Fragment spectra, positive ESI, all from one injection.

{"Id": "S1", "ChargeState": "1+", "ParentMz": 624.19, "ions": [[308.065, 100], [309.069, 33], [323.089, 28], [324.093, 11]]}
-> No confident match or formula. Retention 4.8 min.

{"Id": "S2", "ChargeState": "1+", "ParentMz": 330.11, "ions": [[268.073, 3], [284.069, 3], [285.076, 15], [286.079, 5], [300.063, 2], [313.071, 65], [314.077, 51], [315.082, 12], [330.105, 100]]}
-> No annotation. Retention 4.8 min.

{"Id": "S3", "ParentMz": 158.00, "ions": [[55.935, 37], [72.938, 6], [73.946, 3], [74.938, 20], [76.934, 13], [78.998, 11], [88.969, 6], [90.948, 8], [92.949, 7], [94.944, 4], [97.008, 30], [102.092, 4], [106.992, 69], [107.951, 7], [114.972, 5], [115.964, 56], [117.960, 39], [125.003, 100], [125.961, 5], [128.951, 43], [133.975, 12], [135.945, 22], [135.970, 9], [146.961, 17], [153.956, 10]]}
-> Reads as inorganic or metal-containing ion. Retention 4.8 min.

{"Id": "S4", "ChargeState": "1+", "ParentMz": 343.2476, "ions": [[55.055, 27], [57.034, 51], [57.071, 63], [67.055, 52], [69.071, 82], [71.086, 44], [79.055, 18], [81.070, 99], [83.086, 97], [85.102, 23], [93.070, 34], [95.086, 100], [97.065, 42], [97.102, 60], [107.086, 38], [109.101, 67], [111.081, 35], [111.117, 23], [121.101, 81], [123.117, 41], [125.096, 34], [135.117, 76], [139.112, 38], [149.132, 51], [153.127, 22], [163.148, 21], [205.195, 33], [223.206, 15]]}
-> Low-mass fragments fit 163.148 C12H19+, 149.132 C11H17+, 125.096 C8H13O+, 123.117 C9H15+, 111.117 C8H15+, 111.081 C7H11O+, 109.101 C8H13+, 107.086 C8H11+, 97.102 C7H13+, 97.065 C6H9O+, 95.086 C7H11+, 93.070 C7H9+, 85.102 C6H13+, 83.086 C6H11+, 81.070 C6H9+, 79.055 C6H7+, 71.086 C5H11+, 69.071 C5H9+, 67.055 C5H7+, 57.071 C4H9+, 57.034 C3H5O+, 55.055 C4H7+. Retention 4.9 min.

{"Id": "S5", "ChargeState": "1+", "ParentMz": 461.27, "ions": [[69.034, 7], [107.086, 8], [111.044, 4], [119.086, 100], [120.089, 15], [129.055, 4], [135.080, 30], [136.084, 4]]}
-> Low-mass fragments fit 119.086 C9H11+, 107.086 C8H11+, 69.034 C4H5O+. Retention 4.9 min.

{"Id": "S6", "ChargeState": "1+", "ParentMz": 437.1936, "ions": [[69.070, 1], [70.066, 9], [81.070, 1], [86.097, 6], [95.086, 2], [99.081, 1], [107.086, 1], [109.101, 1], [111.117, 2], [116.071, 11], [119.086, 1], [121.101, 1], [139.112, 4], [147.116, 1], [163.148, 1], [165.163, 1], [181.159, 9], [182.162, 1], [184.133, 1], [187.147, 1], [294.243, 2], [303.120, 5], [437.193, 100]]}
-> Low-mass fragments fit 119.086 C9H11+, 116.071 C5H10NO2+, 111.117 C8H15+, 109.101 C8H13+, 99.081 C6H11O+, 95.086 C7H11+, 86.097 C5H12N+, 81.070 C6H9+, 70.066 C4H8N+, 69.070 C5H9+. Possible markers: 86.097 (leucine or isoleucine immonium), 70.066 (proline immonium). Retention 4.9 min.

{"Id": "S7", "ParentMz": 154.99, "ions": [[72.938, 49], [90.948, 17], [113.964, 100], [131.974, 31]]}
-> Reads as inorganic or metal-containing ion. Retention 4.9 min.

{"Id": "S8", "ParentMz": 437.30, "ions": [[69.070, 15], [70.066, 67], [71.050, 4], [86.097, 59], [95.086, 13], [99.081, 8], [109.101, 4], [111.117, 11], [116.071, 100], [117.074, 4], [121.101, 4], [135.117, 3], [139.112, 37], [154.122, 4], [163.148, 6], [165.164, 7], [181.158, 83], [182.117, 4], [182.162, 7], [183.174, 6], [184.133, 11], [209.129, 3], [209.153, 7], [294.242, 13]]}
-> Low-mass fragments fit 165.164 C12H21+, 163.148 C12H19+, 116.071 C5H10NO2+, 111.117 C8H15+, 99.081 C6H11O+, 95.086 C7H11+, 86.097 C5H12N+, 70.066 C4H8N+, 69.070 C5H9+. Possible markers: 86.097 (leucine or isoleucine immonium), 70.066 (proline immonium). Retention 4.9 min.

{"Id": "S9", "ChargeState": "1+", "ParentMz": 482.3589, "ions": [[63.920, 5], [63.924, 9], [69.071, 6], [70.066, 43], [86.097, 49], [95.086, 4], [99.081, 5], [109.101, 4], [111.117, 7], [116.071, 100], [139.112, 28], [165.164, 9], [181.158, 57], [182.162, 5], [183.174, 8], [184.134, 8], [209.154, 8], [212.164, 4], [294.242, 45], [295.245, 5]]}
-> Low-mass fragments fit 165.164 C12H21+, 116.071 C5H10NO2+, 111.117 C8H15+, 99.081 C6H11O+, 86.097 C5H12N+, 70.066 C4H8N+, 69.071 C5H9+. Possible markers: 86.097 (leucine or isoleucine immonium), 70.066 (proline immonium). Retention 4.9 min.

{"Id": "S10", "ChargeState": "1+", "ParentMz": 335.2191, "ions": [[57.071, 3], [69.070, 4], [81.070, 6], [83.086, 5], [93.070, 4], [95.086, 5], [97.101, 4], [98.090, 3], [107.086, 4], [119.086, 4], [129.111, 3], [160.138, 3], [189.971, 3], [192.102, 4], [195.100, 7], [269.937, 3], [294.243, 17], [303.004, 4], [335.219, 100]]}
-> Low-mass fragments fit 119.086 C9H11+, 107.086 C8H11+, 97.101 C7H13+, 95.086 C7H11+, 93.070 C7H9+, 83.086 C6H11+, 81.070 C6H9+, 69.070 C5H9+, 57.071 C4H9+. Retention 4.9 min.

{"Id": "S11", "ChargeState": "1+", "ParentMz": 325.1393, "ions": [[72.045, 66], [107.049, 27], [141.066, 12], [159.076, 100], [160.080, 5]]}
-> Low-mass fragments fit 159.076 C6H11N2O3+, 141.066 C6H9N2O2+, 107.049 C7H7O+, 72.045 C3H6NO+. Retention 5.0 min.

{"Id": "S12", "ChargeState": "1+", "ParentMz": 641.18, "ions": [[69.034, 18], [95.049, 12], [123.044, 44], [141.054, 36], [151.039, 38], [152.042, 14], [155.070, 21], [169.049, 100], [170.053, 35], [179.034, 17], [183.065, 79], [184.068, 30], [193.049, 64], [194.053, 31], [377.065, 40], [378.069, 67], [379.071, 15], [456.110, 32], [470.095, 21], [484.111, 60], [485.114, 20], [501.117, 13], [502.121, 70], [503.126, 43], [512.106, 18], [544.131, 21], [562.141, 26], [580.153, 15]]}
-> Low-mass fragments fit 95.049 C6H7O+, 69.034 C4H5O+. Retention 5.0 min.

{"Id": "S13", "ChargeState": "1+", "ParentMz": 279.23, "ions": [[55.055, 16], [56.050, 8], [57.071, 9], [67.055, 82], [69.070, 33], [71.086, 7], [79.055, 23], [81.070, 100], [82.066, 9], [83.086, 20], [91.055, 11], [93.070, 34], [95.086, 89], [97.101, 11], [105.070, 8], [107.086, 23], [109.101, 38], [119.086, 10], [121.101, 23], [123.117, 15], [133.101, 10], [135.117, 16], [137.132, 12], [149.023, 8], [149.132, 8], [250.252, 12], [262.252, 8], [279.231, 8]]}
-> Low-mass fragments fit 149.132 C11H17+, 137.132 C10H17+, 123.117 C9H15+, 119.086 C9H11+, 109.101 C8H13+, 97.101 C7H13+, 83.086 C6H11+, 79.055 C6H7+, 71.086 C5H11+, 69.070 C5H9+, 67.055 C5H7+, 57.071 C4H9+, 56.050 C3H6N+, 55.055 C4H7+. Retention 5.0 min.

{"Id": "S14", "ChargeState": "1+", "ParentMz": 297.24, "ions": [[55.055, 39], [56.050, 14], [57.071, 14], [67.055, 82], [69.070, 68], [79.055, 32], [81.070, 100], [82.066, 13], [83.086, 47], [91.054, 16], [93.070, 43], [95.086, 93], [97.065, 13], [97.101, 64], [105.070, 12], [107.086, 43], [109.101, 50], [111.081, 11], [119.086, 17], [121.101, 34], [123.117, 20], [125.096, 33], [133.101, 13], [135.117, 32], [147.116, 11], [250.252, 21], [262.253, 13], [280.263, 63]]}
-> Low-mass fragments fit 97.101 C7H13+, 97.065 C6H9O+, 95.086 C7H11+, 93.070 C7H9+, 91.054 C7H7+, 83.086 C6H11+, 82.066 C5H8N+, 81.070 C6H9+, 79.055 C6H7+, 69.070 C5H9+, 67.055 C5H7+, 57.071 C4H9+, 56.050 C3H6N+, 55.055 C4H7+. Possible markers: 91.054 (benzyl or tropylium). Retention 5.0 min.

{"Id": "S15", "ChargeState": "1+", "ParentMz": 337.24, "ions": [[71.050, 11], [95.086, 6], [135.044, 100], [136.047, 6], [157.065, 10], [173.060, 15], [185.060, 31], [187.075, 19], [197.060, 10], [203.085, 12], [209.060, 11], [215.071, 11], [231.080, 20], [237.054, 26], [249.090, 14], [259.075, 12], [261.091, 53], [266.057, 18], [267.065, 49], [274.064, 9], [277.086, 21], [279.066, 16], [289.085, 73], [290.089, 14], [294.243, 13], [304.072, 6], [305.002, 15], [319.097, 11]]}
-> Likely calcium adduct ion: CaC17H35N3O+. Retention 5.0 min.

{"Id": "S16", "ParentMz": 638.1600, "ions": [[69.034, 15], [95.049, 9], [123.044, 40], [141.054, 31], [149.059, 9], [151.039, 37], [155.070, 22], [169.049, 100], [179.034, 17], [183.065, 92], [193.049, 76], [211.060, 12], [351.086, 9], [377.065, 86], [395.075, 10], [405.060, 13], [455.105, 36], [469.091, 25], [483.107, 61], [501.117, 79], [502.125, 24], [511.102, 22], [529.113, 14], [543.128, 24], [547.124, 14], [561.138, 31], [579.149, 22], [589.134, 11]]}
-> Low-mass fragments fit 95.049 C6H7O+, 69.034 C4H5O+. Retention 5.0 min.

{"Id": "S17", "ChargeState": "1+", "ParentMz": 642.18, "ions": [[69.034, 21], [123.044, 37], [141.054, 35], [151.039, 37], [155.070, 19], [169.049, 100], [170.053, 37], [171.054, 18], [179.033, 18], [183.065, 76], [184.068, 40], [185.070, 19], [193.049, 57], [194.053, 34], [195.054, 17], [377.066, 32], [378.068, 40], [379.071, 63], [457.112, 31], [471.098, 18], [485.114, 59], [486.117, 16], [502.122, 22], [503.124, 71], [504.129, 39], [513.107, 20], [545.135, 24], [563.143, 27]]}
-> Low-mass fragments fit 69.034 C4H5O+. Retention 5.0 min.

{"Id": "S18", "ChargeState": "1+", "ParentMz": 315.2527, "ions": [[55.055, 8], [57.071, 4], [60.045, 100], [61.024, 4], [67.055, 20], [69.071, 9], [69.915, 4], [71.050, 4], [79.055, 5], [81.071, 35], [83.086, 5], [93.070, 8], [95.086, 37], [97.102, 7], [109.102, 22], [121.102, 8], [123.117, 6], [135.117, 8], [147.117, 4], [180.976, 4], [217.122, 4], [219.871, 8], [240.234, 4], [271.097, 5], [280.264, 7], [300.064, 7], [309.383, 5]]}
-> Low-mass fragments fit 123.117 C9H15+, 109.102 C8H13+, 97.102 C7H13+, 95.086 C7H11+, 93.070 C7H9+, 83.086 C6H11+, 81.071 C6H9+, 69.071 C5H9+, 67.055 C5H7+, 60.045 C2H6NO+, 55.055 C4H7+. Retention 5.0 min.

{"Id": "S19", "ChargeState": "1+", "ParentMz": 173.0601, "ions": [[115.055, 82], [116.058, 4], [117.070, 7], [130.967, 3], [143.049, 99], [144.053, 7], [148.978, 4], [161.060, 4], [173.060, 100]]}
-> Low-mass fragments fit 117.070 C9H9+, 115.055 C9H7+. Retention 5.0 min.

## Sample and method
Species: Euphorbiaceae
Mass spectrometer: Q-Exactive Plus
Preparation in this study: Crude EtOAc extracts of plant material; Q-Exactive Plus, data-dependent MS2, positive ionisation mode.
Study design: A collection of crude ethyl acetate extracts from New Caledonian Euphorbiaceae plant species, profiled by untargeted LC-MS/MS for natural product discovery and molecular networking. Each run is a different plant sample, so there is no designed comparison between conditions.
Method: Q-Exactive Plus, ddMS2, positive mode
Material: plant crude extract
Extract: ethyl acetate
Setting: New Caledonia
Title: New Caledonian Euphorbiaceae part1
